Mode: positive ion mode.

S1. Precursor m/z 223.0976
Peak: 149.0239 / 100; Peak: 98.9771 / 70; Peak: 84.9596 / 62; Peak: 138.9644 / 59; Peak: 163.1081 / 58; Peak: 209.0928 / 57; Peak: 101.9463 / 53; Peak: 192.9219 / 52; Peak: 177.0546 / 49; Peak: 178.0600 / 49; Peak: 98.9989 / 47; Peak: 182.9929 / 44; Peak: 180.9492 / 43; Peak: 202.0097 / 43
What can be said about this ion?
Likely formula C12H14O4 ([M+H]+, ion C12H15O4+). Much of the strong signal is not assigned to this ion. Eluted at 4.9 min.

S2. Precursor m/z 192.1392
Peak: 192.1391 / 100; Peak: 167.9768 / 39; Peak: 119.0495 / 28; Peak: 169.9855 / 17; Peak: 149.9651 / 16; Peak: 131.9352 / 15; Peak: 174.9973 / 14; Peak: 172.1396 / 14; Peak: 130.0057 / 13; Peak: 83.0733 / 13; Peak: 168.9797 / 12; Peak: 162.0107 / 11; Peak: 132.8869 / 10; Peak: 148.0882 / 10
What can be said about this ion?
Ion formula probably C12H18NO+. Much of the strong signal is not assigned to this ion. Eluted at 4.9 min.

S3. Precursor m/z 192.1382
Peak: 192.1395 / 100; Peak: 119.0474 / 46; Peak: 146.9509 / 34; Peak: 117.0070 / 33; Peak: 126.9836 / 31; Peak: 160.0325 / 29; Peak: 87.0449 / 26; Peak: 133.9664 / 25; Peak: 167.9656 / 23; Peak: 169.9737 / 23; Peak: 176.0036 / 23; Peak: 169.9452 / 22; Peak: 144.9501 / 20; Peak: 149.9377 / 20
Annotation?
Composition C12H18NO+; not identified further. A better scan would help confirm this. Much of the strong signal is not assigned to this ion. Eluted at 5.6 min.

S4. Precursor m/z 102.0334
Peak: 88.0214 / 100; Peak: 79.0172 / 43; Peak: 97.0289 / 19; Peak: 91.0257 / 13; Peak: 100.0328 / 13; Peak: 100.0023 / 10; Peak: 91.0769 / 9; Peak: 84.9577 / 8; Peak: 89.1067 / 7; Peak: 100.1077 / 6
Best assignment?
No annotation. Eluted at 6.0 min.

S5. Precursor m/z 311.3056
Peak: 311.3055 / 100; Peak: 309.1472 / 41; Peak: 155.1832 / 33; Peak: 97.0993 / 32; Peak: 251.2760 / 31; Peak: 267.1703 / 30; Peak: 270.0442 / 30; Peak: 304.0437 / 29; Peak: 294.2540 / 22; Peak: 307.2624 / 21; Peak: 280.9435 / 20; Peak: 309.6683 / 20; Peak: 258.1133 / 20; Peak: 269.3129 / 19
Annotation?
Ion formula probably C19H39N2O+. A better scan would help confirm this. Much of the strong signal is not assigned to this ion. Eluted at 6.1 min.

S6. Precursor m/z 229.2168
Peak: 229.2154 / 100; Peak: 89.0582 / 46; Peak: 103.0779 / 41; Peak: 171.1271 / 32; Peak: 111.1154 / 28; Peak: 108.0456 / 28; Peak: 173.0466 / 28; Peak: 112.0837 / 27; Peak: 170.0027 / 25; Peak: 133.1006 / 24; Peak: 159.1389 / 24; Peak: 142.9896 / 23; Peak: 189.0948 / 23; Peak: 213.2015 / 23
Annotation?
Likely formula C14H28O2 ([M+H]+, ion C14H29O2+). Much of the strong signal is not assigned to this ion. Eluted at 7.1 min.

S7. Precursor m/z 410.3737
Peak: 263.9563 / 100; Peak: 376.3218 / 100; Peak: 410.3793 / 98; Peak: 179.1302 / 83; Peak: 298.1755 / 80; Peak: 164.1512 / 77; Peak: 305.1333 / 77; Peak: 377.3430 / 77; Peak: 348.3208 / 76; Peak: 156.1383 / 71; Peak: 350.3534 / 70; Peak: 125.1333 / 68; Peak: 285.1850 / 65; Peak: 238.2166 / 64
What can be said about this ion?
Losses from the precursor: C2H4O2 to 350.3534. Eluted at 7.2 min.

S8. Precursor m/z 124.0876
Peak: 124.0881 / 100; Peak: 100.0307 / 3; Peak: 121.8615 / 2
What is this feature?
Ion formula probably C6H10N3+. A better scan would help confirm this. Eluted at 7.5 min.

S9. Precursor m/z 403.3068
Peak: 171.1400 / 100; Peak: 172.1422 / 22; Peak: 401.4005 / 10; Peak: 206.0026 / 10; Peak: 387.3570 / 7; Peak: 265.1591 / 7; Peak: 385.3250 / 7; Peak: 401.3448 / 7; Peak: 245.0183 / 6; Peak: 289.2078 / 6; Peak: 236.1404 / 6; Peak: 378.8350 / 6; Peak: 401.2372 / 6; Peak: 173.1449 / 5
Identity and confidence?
Ion formula probably C22H43O6+. Much of the strong signal is not assigned to this ion. Eluted at 7.6 min.

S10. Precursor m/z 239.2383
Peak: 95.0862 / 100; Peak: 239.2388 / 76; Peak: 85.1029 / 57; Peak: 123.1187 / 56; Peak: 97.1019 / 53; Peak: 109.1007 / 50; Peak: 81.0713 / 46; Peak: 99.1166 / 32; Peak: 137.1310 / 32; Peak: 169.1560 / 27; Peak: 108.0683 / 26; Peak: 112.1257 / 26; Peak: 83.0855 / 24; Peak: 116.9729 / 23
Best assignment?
Ion formula probably C16H31O+. Eluted at 7.8 min.

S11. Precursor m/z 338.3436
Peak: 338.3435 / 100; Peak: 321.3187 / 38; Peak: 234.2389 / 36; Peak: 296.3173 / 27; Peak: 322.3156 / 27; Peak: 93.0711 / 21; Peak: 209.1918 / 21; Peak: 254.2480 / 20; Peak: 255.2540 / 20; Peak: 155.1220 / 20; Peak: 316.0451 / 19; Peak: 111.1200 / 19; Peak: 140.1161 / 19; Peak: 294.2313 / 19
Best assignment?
Ion formula probably C22H44NO+. Much of the strong signal is not assigned to this ion. Eluted at 7.9 min.

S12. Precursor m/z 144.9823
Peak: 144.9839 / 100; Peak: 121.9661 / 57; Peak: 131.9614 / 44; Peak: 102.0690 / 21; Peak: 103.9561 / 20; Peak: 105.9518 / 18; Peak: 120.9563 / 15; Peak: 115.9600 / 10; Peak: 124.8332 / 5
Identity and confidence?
Reads as iron adduct ion (FeC3H7NO2+). (p = 0.95). Eluted at 8.0 min.

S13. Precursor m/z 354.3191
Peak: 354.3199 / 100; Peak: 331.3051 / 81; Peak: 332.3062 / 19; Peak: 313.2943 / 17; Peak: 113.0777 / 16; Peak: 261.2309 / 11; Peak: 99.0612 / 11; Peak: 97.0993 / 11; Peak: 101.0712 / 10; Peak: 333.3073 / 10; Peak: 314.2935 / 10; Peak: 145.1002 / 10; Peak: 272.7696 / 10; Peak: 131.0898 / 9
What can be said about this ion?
No annotation. Eluted at 8.2 min.

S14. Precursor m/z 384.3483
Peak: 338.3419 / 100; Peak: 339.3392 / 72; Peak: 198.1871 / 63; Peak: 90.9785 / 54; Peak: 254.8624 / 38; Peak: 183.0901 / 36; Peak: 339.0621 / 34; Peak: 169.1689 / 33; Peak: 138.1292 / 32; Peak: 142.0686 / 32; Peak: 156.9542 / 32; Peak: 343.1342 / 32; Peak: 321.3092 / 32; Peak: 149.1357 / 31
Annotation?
Composition C23H46NO3+; not identified further. Much of the strong signal is not assigned to this ion. Eluted at 9.1 min.

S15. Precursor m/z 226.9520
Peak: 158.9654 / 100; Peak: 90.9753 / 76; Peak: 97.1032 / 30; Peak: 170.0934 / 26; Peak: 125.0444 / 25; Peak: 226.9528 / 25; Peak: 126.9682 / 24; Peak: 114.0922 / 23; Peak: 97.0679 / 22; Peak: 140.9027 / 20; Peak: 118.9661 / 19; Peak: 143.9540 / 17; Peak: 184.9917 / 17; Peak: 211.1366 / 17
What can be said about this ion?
Reads as inorganic or metal-containing ion. A better scan would help confirm this. (p = 0.78). Eluted at 9.2 min.

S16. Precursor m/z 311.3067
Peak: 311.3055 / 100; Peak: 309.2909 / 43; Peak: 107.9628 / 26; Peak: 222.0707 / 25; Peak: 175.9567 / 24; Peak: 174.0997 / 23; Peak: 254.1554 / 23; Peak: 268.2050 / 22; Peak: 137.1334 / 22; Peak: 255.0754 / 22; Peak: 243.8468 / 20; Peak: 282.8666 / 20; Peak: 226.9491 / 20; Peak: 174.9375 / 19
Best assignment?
Ion formula probably C19H39N2O+. Much of the strong signal is not assigned to this ion. Eluted at 9.7 min.

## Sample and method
MS platform: maXis
Study design: Skin swabs from Hadza people and from chimpanzees, plus environmental items such as repellents, were profiled by untargeted LC-MS/MS. The design compares skin of different body sites and species against control blanks.
Sample: method: C18 reversed-phase, positive mode, maXis; run type: blank
Data set: Skin of the Hadza - C18-LC-MS/MS Positive Polarity
MassIVE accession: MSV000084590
